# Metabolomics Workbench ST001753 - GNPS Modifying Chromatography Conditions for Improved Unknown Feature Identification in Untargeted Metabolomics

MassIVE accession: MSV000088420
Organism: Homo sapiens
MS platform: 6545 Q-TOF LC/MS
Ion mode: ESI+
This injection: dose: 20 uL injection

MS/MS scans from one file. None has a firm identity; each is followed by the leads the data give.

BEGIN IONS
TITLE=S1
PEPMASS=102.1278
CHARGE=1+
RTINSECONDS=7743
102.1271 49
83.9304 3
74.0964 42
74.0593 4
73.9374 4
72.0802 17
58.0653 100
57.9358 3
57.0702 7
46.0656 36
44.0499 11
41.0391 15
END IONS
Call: Likely Triethylamine, CCN(CC)CC (C6H15N, [M+H]+). Likely class: Organonitrogen compounds. Estimated probability 0.80.
Annotated peaks: 41.0391 C3H5+ (C3H11N lost); 44.0499 C2H6N+ (C4H10 lost); 46.0656 C2H8N+ (C4H8 lost); 57.0702 C4H9+ (C2H7N lost); 58.0653 C3H8N+ (C3H8 lost); 72.0802 C4H10N+ (C2H6 lost); 74.0964 C4H12N+ (C2H4 lost); 102.1271 C6H16N+ (precursor)
Chance of each structure for C6H15N [M+H]+: 80% Triethylamine, CCN(CC)CC; 20% other

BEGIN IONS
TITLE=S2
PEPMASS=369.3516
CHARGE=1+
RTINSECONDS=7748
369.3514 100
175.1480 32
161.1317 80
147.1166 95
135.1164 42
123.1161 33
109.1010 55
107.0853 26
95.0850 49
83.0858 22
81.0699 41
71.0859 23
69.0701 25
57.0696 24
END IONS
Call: [M+H-2H2O]+ of C27H48O2; a weak lead is 5-beta-cholestan-3-beta,6-beta-diol, CC(C)CCCC(C)C1CCC2C3CC(O)C4CC(O)CCC4(C)C3CCC12C or something close to it. Estimated probability 0.67.
Annotated peaks: 57.0696 C4H9+; 69.0701 C5H9+; 71.0859 C5H11+; 81.0699 C6H9+; 83.0858 C6H11+; 95.0850 C7H11+; 107.0853 C8H11+; 109.1010 C8H13+; 123.1161 C9H15+; 135.1164 C10H15+; 147.1166 C11H15+; 161.1317 C12H17+; 175.1480 C13H19+ (C14H26 lost); 369.3514 C27H45+ (precursor)
Chance of each structure: 30% Cholesterol, CC(C)CCCC(C)C1CCC2C3CC=C4CC(O)CCC4(C)C3CCC12C as [M+H-H2O]+; 5% 5-beta-cholestan-3-beta,6-beta-diol, CC(C)CCCC(C)C1CCC2C3CC(O)C4CC(O)CCC4(C)C3CCC12C as [M+H-2H2O]+; 65% other

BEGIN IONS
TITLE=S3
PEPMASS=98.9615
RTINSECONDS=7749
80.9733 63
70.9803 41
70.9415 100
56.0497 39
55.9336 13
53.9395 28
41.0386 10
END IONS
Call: Reads as inorganic or metal-containing ion. Estimated probability 0.80.

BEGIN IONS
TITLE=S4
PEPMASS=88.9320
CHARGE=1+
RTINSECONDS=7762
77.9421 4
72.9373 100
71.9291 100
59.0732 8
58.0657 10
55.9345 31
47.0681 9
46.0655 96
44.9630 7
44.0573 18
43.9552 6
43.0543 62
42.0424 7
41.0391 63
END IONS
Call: Likely iron adduct ion: FeHO2+. Estimated probability 0.97.

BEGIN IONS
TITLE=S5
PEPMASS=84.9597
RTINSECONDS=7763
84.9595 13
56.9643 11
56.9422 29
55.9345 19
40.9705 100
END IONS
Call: Reads as inorganic or metal-containing ion. Estimated probability 0.80.

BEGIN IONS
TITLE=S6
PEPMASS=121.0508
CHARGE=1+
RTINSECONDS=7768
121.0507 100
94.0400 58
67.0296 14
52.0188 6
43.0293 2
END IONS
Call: Likely Purine, c1ncc2nc[nH]c2n1 (C5H4N4, [M+H]+). Estimated probability 0.86.
Annotated peaks: 52.0188 C3H2N+ (C2H3N3 lost); 67.0296 C3H3N2+ (C2H2N2 lost); 94.0400 C4H4N3+ (HCN lost); 121.0507 C5H5N4+ (precursor)
Chance of each structure for C5H4N4 [M+H]+: 86% Purine, c1ncc2nc[nH]c2n1; 14% other

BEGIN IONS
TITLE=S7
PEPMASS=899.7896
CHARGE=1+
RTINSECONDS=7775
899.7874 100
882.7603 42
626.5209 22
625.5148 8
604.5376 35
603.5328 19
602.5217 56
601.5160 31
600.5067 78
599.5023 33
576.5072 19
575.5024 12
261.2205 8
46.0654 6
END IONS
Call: Neutral losses: NH3 to 882.7603. Low-mass fragments fit 46.0654 C2H8N+.

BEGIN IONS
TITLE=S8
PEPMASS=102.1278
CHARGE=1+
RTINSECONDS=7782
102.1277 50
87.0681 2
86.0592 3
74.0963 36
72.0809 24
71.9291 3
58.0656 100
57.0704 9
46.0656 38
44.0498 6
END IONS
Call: Likely Triethylamine, CCN(CC)CC (C6H15N, [M+H]+). Estimated probability 0.80.
Annotated peaks: 44.0498 C2H6N+ (C4H10 lost); 46.0656 C2H8N+ (C4H8 lost); 57.0704 C4H9+ (C2H7N lost); 58.0656 C3H8N+ (C3H8 lost); 72.0809 C4H10N+ (C2H6 lost); 74.0963 C4H12N+ (C2H4 lost); 102.1277 C6H16N+ (precursor)
Chance of each structure for C6H15N [M+H]+: 80% Triethylamine, CCN(CC)CC; 20% other

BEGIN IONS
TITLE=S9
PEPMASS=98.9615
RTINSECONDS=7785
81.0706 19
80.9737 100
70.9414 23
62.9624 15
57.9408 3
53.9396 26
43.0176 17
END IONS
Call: Reads as inorganic or metal-containing ion. Estimated probability 0.80.

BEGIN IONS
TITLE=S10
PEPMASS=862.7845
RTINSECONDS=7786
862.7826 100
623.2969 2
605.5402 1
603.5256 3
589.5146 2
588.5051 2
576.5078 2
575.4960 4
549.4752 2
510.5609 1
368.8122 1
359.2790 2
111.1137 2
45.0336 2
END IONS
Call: Ion formula probably C54H104NO6+.

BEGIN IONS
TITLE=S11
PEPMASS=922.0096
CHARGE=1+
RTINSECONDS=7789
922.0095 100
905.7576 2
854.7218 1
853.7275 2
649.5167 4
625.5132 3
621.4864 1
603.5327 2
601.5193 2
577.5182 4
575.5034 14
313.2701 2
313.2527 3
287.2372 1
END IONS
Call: Unknown.

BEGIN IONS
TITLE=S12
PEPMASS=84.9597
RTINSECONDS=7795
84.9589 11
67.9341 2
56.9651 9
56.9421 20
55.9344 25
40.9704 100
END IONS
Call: Reads as inorganic or metal-containing ion. Estimated probability 0.80.

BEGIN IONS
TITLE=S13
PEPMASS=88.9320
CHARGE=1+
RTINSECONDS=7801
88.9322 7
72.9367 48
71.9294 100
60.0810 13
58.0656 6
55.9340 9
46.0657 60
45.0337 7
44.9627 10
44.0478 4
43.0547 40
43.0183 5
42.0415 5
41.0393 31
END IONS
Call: Likely iron adduct ion: FeHO2+. Estimated probability 0.97.

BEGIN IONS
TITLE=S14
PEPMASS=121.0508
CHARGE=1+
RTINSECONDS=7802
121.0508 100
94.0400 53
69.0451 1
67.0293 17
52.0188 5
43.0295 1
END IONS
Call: Likely Purine, c1ncc2nc[nH]c2n1 (C5H4N4, [M+H]+). Estimated probability 0.86.
Annotated peaks: 52.0188 C3H2N+ (C2H3N3 lost); 67.0293 C3H3N2+ (C2H2N2 lost); 94.0400 C4H4N3+ (HCN lost); 121.0508 C5H5N4+ (precursor)
Chance of each structure for C5H4N4 [M+H]+: 86% Purine, c1ncc2nc[nH]c2n1; 14% other

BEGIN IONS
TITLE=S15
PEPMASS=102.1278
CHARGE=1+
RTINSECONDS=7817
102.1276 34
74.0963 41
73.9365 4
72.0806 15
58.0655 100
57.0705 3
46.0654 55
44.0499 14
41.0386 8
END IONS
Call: Likely Triethylamine, CCN(CC)CC (C6H15N, [M+H]+). Estimated probability 0.80.
Annotated peaks: 41.0386 C3H5+ (C3H11N lost); 44.0499 C2H6N+ (C4H10 lost); 46.0654 C2H8N+ (C4H8 lost); 58.0655 C3H8N+ (C3H8 lost); 72.0806 C4H10N+ (C2H6 lost); 74.0963 C4H12N+ (C2H4 lost); 102.1276 C6H16N+ (precursor)
Chance of each structure for C6H15N [M+H]+: 80% Triethylamine, CCN(CC)CC; 20% other

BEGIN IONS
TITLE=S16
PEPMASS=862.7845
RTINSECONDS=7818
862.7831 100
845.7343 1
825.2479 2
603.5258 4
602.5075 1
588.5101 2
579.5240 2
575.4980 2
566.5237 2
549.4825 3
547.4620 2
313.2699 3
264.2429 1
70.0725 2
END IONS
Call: Ion formula probably C54H104NO6+.

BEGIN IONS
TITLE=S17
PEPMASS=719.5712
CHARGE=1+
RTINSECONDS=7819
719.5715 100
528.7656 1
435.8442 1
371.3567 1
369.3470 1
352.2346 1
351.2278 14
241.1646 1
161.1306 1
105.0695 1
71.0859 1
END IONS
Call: Probably CE 22:6, C49H76O2, as [M+Na]+. Estimated probability 0.77.
Annotated peaks: 71.0859 C5H11+; 105.0695 C8H9+; 351.2278 C22H32NaO2+; 719.5715 C49H76NaO2+ (precursor)

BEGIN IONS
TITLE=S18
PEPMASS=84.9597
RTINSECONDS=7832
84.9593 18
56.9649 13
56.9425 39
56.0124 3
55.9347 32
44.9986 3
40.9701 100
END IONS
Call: Reads as inorganic or metal-containing ion. Estimated probability 0.80.

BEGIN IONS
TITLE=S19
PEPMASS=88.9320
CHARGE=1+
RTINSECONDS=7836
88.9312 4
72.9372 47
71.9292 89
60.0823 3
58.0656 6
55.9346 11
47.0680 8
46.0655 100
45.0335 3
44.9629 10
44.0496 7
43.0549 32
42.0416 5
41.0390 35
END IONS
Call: Likely iron adduct ion: FeHO2+. Estimated probability 0.97.

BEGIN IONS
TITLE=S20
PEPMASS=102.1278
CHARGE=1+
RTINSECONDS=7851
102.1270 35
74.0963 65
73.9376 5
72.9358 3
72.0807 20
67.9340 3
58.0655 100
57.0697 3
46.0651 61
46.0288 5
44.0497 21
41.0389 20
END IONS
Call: Likely Triethylamine, CCN(CC)CC (C6H15N, [M+H]+). Estimated probability 0.80.
Annotated peaks: 41.0389 C3H5+ (C3H11N lost); 44.0497 C2H6N+ (C4H10 lost); 46.0651 C2H8N+ (C4H8 lost); 58.0655 C3H8N+ (C3H8 lost); 72.0807 C4H10N+ (C2H6 lost); 74.0963 C4H12N+ (C2H4 lost); 102.1270 C6H16N+ (precursor)
Chance of each structure for C6H15N [M+H]+: 80% Triethylamine, CCN(CC)CC; 20% other

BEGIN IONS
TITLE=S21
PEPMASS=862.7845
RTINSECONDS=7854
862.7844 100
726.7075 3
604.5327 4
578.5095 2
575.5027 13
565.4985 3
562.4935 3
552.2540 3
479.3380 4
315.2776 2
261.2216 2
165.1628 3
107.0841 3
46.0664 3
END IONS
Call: Ion formula probably C54H104NO6+.

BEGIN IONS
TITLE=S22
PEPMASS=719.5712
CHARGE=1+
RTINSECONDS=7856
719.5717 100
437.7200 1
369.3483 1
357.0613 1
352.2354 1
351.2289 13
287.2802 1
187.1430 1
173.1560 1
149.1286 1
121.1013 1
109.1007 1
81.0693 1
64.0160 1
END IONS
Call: Probably CE 22:6, C49H76O2, as [M+Na]+. Estimated probability 0.75.
Annotated peaks: 81.0693 C6H9+; 109.1007 C8H13+; 121.1013 C9H13+; 351.2289 C22H32NaO2+; 719.5717 C49H76NaO2+ (precursor)

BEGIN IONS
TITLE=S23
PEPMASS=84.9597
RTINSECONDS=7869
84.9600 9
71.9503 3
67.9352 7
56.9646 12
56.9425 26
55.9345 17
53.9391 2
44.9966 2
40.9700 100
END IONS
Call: Reads as inorganic or metal-containing ion. Estimated probability 0.80.

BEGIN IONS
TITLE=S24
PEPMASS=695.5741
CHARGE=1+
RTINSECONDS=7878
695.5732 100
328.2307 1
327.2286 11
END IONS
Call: Tentatively the lipid CE 20:4 (C47H76O2, [M+Na]+). Estimated probability 0.50.
Annotated peaks: 327.2286 C20H32NaO2+; 695.5732 C47H76NaO2+ (precursor)

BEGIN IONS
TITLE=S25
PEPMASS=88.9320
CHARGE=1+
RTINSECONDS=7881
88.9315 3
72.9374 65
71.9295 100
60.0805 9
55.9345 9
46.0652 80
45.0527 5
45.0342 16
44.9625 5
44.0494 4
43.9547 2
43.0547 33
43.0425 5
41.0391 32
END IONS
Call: Likely iron adduct ion: FeHO2+. Estimated probability 0.97.

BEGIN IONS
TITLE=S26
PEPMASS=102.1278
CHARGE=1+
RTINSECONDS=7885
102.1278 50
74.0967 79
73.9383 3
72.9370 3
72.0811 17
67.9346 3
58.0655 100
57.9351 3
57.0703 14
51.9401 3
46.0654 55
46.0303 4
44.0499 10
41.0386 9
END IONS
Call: Likely Triethylamine, CCN(CC)CC (C6H15N, [M+H]+). Likely class: Organonitrogen compounds. Estimated probability 0.80.
Annotated peaks: 41.0386 C3H5+ (C3H11N lost); 44.0499 C2H6N+ (C4H10 lost); 46.0654 C2H8N+ (C4H8 lost); 57.0703 C4H9+ (C2H7N lost); 58.0655 C3H8N+ (C3H8 lost); 72.0811 C4H10N+ (C2H6 lost); 74.0967 C4H12N+ (C2H4 lost); 102.1278 C6H16N+ (precursor)
Chance of each structure for C6H15N [M+H]+: 80% Triethylamine, CCN(CC)CC; 20% other

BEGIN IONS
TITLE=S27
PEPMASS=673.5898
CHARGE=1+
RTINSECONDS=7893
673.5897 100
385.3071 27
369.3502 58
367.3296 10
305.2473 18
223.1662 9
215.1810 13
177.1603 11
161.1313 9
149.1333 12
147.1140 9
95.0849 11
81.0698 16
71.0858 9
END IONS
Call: Tentatively the lipid CE 18:1 (C45H78O2, [M+Na]+). Estimated probability 0.56.
Annotated peaks: 71.0858 C5H11+; 81.0698 C6H9+; 95.0849 C7H11+; 161.1313 C12H17+; 223.1662 C12H24NaO2+; 305.2473 C20H33O2+; 369.3502 C27H45+; 385.3071 C24H42NaO2+; 673.5897 C45H78NaO2+ (precursor)

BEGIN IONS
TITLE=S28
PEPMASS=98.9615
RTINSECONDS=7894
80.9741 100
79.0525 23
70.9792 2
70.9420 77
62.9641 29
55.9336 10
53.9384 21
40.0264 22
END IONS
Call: Reads as inorganic or metal-containing ion. Estimated probability 0.80.

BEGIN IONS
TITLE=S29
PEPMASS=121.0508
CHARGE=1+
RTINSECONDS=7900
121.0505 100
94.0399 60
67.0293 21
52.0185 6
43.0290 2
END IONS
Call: Likely Purine, c1ncc2nc[nH]c2n1 (C5H4N4, [M+H]+). Estimated probability 0.86.
Annotated peaks: 52.0185 C3H2N+ (C2H3N3 lost); 67.0293 C3H3N2+ (C2H2N2 lost); 94.0399 C4H4N3+ (HCN lost); 121.0505 C5H5N4+ (precursor)
Chance of each structure for C5H4N4 [M+H]+: 86% Purine, c1ncc2nc[nH]c2n1; 14% other
